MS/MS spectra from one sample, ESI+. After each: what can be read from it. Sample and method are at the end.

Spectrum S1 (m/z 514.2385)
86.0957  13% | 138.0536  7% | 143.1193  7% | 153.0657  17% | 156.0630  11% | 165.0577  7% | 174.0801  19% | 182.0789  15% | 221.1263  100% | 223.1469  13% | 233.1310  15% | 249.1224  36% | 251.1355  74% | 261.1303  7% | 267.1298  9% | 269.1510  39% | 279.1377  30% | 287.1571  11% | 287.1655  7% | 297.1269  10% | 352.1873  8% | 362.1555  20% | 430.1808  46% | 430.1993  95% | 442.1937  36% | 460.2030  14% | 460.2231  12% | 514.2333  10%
Fragments with one fitting formula: 143.1193 C7H15N2O+, 86.0957 C5H12N+. It comes off at 4.2 min.

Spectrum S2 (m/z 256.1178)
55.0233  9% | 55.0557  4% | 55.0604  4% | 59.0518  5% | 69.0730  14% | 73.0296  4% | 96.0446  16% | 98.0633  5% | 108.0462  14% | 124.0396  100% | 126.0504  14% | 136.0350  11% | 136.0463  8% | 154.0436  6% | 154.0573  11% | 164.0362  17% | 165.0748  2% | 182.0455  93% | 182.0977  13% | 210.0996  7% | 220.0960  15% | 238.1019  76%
Tentative composition C12H18NO5+. A better scan would help confirm this. Confidence 0.84. It comes off at 4.2 min.
Ranked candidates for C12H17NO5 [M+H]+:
- Rubrobramide, CC(C)CC12NC(=O)C3(O)C(=O)CC(C)(OC13)O2, p=0.09
- CCC(C)C12NC(=O)C3(O)C(=O)CC(C)(OC31)O2, p=0.06
- O=C(O)C1CC(C(=O)O)C1C(=O)NCC1CCC1, p=0.03
- other, p=0.82
Peak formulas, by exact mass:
- 73.0296 = C3H5O2+
- 96.0446 = C5H6NO+
- 124.0396 = C6H6NO2+
- 182.0455 = C8H8NO4+ loss of C4H10O
- 220.0960 = C12H14NO3+ loss of 2 H2O

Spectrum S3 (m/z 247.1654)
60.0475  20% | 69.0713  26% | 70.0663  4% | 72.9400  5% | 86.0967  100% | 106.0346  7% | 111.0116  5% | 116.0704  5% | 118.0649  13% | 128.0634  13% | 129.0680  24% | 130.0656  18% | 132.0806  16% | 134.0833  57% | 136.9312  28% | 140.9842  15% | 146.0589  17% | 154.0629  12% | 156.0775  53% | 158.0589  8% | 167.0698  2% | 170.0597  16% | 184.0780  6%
C11H23N2O4+; most likely C11H22N2O4 as [M+H]+. No structure assigned. Confidence 0.87. It comes off at 4.3 min.
Peak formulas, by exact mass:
- 86.0967 = C5H12N+
- 116.0704 = C5H10NO2+
- 118.0649 = C8H8N+
- 128.0634 = C10H8+•
- 130.0656 = C9H8N+
- 132.0806 = C9H10N+
- 134.0833 = C8H10N2+•
- 154.0629 = C8H10O3+•

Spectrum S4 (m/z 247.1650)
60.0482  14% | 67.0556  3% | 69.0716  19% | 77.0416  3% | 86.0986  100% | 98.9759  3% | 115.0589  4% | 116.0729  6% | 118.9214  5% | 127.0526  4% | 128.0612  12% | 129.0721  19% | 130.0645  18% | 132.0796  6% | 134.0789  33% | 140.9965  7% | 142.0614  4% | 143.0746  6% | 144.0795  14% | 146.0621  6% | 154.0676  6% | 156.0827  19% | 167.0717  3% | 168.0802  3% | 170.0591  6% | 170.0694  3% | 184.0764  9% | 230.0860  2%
C11H23N2O4+; most likely C11H22N2O4 as [M+H]+. No structure assigned. Much of the strong signal is not assigned to this ion. It comes off at 4.3 min.

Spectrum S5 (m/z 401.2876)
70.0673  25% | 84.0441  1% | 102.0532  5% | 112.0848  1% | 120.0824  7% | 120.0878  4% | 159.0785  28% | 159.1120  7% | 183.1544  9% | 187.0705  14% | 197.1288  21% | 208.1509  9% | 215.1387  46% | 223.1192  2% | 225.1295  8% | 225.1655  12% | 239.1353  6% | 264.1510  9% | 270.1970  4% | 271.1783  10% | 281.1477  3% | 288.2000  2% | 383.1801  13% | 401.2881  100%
C18H37N6O4+; most likely C18H36N6O4 as [M+H]+. No structure assigned. A better scan would help confirm this. Confidence 0.84. It comes off at 4.3 min.
Ranked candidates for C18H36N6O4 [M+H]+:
- Arg-Ile-Ile, CCC(C)C(NC(=O)C(NC(=O)C(N)CCCN=C(N)N)C(C)CC)C(=O)O, p=0.24
- Ile-Arg-Ile, CCC(C)C(N)C(=O)NC(CCCN=C(N)N)C(=O)NC(C(=O)O)C(C)CC, p=0.14
- Ile-Arg-Leu, CCC(C)C(N)C(=O)NC(CCCN=C(N)N)C(=O)NC(CC(C)C)C(=O)O, p=0.03
- Arg-Ile-Leu, CCC(C)C(NC(=O)C(N)CCCN=C(N)N)C(=O)NC(CC(C)C)C(=O)O, p=0.03
- Leu-Arg-Ile, CCC(C)C(NC(=O)C(CCCN=C(N)N)NC(=O)C(N)CC(C)C)C(=O)O, p=0.03
- other, p=0.53
Peak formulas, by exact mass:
- 159.0785 = C9H9N3+•
- 197.1288 = C10H17N2O2+
- 215.1387 = C10H19N2O3+
- 270.1970 = C17H24N3+
- 401.2881 = C18H37N6O4+ precursor

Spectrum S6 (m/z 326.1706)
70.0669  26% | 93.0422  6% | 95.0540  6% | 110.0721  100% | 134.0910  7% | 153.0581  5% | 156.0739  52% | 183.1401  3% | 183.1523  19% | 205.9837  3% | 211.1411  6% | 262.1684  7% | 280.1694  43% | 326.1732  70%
Tentative composition C15H24N3O5+. This ion alone may not settle the call. It comes off at 4.3 min.

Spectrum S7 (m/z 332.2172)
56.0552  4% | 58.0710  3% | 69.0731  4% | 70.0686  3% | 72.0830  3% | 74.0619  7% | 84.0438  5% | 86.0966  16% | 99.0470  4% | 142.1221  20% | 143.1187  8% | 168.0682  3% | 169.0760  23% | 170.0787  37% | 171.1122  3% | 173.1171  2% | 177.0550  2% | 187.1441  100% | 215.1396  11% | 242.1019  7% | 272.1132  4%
C15H30N3O5+; most likely C15H29N3O5 as [M+H]+. No structure assigned. A better scan would help confirm this. Confidence 0.87. It comes off at 4.4 min.
Ranked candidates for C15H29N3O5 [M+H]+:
- Thr-Leu-Val, CC(C)CC(NC(=O)C(N)C(C)O)C(=O)NC(C(=O)O)C(C)C, p=0.13
- Thr-Ile-Val, CCC(C)C(NC(=O)C(N)C(C)O)C(=O)NC(C(=O)O)C(C)C, p=0.09
- other, p=0.78
Peak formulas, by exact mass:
- 84.0438 = C4H6NO+
- 86.0966 = C5H12N+
- 142.1221 = C8H16NO+
- 143.1187 = C7H15N2O+
- 169.0760 = C11H9N2+
- 170.0787 = C3H12N3O5+
- 187.1441 = C9H19N2O2+
- 215.1396 = C10H19N2O3+

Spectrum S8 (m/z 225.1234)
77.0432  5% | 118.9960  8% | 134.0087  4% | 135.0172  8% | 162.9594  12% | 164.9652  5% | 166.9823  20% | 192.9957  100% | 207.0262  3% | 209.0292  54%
Tentative composition C11H17N2O3+. A better scan would help confirm this. Much of the strong signal is not assigned to this ion. It comes off at 4.5 min.

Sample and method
Source given for the study: vinegar
Acquired on: Agilent 5977B,  TripleTOF5600
Sample metadata: material: commercial vinegar
Project: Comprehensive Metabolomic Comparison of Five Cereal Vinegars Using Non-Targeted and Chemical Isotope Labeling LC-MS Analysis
Tags: GC-MS, LC-MS
Repository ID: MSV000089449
